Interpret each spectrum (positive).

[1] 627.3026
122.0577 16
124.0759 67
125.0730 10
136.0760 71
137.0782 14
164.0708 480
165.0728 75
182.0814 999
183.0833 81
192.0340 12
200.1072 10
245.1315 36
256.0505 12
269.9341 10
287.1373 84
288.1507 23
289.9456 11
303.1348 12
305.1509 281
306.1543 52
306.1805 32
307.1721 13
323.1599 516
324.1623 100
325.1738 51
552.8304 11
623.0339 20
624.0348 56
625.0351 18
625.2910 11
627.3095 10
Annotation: By mass alone: 136.0760 C8H10NO+, 124.0759 C7H10NO+. RT = 3.0 min

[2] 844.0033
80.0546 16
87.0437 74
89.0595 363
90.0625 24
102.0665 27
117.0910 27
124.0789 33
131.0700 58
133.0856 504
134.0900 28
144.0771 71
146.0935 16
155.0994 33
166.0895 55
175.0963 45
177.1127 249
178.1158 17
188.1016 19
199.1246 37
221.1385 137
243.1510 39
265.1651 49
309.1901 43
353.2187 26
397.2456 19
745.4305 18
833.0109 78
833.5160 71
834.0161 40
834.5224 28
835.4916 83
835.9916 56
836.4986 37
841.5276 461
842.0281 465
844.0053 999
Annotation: By mass alone: 131.0700 C6H11O3+, 117.0910 C6H13O2+, 89.0595 C4H9O2+, 87.0437 C4H7O2+. RT = 4.0 min

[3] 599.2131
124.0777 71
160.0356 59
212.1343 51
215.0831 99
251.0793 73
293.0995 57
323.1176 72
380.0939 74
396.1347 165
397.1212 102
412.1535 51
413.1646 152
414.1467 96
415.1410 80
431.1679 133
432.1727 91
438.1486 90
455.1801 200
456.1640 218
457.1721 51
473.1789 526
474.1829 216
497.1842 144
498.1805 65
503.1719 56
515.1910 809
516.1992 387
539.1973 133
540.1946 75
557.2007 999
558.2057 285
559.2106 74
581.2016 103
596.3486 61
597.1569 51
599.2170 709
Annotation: Losses from the precursor: H2O to 581.2016, C2H2O to 557.2007, C8H13NO5 to 396.1347. RT = 3.1 min

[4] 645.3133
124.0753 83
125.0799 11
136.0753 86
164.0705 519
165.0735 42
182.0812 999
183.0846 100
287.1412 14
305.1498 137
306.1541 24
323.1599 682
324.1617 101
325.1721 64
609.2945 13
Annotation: Ion formula probably C32H45N4O10+. Another ion of the same compound would help confirm this. RT = 3.0 min.
Peak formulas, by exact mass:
124.0753 C7H10NO+
136.0753 C8H10NO+
164.0705 C9H10NO2+
182.0812 C9H12NO3+
305.1498 C16H21N2O4+
323.1599 C16H23N2O5+
325.1721 C11H25N4O7+

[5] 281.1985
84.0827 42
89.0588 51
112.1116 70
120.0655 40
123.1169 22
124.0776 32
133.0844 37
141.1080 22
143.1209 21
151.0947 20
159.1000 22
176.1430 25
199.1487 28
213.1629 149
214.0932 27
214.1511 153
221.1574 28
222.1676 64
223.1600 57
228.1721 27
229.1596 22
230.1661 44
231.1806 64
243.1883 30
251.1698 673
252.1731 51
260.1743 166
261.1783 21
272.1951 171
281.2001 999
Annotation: By mass alone: 112.1116 C7H14N+. RT = 3.1 min

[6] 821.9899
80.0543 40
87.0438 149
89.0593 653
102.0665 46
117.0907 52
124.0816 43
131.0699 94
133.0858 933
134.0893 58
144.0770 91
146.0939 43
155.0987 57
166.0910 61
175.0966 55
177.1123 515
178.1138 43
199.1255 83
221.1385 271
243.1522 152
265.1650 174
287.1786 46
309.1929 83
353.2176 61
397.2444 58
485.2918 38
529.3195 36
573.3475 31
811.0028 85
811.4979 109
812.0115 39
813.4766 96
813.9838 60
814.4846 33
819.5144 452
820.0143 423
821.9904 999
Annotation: By mass alone: 131.0699 C6H11O3+, 117.0907 C6H13O2+, 89.0593 C4H9O2+, 87.0438 C4H7O2+. RT = 4.0 min

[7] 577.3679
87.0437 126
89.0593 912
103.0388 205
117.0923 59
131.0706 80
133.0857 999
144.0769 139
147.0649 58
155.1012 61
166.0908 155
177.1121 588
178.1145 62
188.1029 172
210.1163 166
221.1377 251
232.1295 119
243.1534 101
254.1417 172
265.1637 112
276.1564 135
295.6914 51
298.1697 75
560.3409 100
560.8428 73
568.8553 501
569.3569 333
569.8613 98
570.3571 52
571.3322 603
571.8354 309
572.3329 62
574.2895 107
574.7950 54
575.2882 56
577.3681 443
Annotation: By mass alone: 144.0769 C5H10N3O2+, 131.0706 C6H11O3+, 103.0388 C4H7O3+, 89.0593 C4H9O2+, 87.0437 C4H7O2+. RT = 3.8 min

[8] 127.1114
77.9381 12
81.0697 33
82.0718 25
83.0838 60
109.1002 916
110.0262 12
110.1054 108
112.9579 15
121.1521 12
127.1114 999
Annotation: Ion formula probably C8H15O+. May be an in-source fragment. RT = 3.1 min.
Peak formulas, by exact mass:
109.1002 C8H13+ (loss of H2O)
127.1114 C8H15O+ precursor

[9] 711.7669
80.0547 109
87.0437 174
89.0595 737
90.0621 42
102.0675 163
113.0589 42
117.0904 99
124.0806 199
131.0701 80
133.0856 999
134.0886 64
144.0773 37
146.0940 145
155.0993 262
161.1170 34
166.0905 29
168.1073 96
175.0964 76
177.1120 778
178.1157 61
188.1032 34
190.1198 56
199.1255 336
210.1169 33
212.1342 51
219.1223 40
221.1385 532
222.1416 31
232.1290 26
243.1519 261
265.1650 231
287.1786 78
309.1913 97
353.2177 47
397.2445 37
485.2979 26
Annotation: By mass alone: 131.0701 C6H11O3+, 89.0595 C4H9O2+, 87.0437 C4H7O2+. RT = 4.2 min

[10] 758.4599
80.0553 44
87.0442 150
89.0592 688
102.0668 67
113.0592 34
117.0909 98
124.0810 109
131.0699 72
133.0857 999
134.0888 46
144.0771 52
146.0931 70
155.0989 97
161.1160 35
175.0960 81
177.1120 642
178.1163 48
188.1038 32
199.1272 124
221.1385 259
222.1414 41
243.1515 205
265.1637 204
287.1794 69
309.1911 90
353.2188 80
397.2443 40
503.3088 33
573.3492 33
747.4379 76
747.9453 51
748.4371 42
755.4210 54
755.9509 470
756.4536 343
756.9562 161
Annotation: Tentative formulas, best first: C39H69NO11P+ (71% of fragment height). By mass alone: 131.0699 C6H11O3+, 117.0909 C6H13O2+, 89.0592 C4H9O2+, 87.0442 C4H7O2+. RT = 4.0 min

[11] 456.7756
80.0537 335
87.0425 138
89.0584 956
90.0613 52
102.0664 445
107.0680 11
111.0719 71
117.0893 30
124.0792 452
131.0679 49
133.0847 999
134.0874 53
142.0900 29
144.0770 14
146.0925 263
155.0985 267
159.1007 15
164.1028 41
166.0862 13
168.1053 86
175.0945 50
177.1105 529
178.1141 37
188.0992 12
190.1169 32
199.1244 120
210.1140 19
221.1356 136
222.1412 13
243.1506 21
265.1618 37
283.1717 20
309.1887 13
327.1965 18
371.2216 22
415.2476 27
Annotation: By mass alone: 146.0925 C5H12N3O2+, 102.0664 C3H8N3O+. RT = 4.1 min

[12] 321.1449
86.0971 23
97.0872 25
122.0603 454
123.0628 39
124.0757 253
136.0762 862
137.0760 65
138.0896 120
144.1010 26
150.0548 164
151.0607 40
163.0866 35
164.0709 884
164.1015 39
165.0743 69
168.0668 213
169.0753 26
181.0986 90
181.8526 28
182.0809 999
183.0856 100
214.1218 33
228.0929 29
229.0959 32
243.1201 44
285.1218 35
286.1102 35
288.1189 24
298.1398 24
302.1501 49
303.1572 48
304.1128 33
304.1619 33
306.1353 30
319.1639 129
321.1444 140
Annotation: Ion formula probably C16H21N2O5+. This spectrum alone may not be enough to confirm it. RT = 2.9 min.
Peak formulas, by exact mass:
122.0603 C7H8NO+ (loss of C9H13NO4)
124.0757 C7H10NO+ (loss of C9H11NO4)
136.0762 C8H10NO+ (loss of C8H11NO4)
150.0548 C8H8NO2+ (loss of C8H13NO3)
164.0709 C9H10NO2+ (loss of C7H11NO3)
182.0809 C9H12NO3+ (loss of C7H9NO2)
321.1444 C16H21N2O5+ precursor

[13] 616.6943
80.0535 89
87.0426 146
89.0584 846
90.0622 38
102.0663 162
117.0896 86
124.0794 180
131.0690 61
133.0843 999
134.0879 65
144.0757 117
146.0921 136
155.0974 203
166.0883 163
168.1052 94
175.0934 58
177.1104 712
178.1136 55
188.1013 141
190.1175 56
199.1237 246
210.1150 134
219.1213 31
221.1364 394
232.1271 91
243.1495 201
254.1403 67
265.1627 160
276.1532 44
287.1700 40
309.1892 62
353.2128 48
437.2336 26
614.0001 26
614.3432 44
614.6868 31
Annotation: By mass alone: 146.0921 C5H12N3O2+, 102.0663 C3H8N3O+. RT = 4.1 min

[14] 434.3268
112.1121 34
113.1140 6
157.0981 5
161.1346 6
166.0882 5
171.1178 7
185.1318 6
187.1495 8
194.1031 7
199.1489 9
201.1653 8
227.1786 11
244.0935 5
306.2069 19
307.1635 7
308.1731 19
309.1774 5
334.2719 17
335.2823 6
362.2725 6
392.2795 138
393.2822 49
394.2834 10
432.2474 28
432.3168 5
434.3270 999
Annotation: Losses from the precursor: C3H6 to 392.2795. By mass alone: 112.1121 C7H14N+. RT = 3.7 min

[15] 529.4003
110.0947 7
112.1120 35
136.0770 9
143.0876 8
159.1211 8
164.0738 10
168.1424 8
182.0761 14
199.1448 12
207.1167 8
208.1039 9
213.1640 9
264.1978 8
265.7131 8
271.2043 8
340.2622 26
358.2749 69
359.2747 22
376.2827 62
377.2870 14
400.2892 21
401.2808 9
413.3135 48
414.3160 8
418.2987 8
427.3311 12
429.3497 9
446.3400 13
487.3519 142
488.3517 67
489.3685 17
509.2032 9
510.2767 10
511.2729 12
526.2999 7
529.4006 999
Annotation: [M]+ of C32H53N2O4, probably Rocuronium, C=CC[N+]1(C2CC3C4CCC5CC(O)C(N6CCOCC6)CC5(C)C4CCC3(C)C2OC(C)=O)CCCC1. Class: Steroids and steroid derivatives. RT = 3.3 min.
Possible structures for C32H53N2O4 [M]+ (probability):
Rocuronium, C=CC[N+]1(C2CC3C4CCC5CC(O)C(N6CCOCC6)CC5(C)C4CCC3(C)C2OC(C)=O)CCCC1, p=0.89
not listed, p=0.11
Peak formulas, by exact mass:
112.1120 C7H14N+
199.1448 C10H19N2O2+
207.1167 C16H15+
213.1640 C16H21+
271.2043 C19H27O+
340.2622 C23H34NO+ (loss of C9H19NO3)
358.2749 C23H36NO2+ (loss of C9H17NO2)
376.2827 C23H38NO3+ (loss of C9H15NO)
401.2808 C24H37N2O3+ (loss of C8H16O)
427.3311 C27H43N2O2+ (loss of C5H10O2)
446.3400 C31H44NO+ (loss of CH9NO3)
487.3519 C29H47N2O4+ (loss of C3H6)
489.3685 C29H49N2O4+ (loss of C3H4)
529.4006 C32H53N2O4+ precursor

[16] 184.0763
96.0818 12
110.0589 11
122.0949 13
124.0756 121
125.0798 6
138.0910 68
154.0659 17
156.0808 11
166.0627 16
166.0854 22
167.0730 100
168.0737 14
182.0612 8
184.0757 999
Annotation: Ion formula C12H10NO+; adduct and structure open. May be an in-source fragment. RT = 2.8 min

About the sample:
Organism or sample type: Homo sapiens
Instrument: maXis impact HD
Study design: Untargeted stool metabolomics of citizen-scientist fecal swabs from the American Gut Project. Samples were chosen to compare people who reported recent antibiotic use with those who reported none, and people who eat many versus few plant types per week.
Extract: 90% ethanol-water
Method: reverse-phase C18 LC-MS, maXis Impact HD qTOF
Material: stool (fecal swab)
Data set: American Gut Phase 1 - Metabolomics
Repository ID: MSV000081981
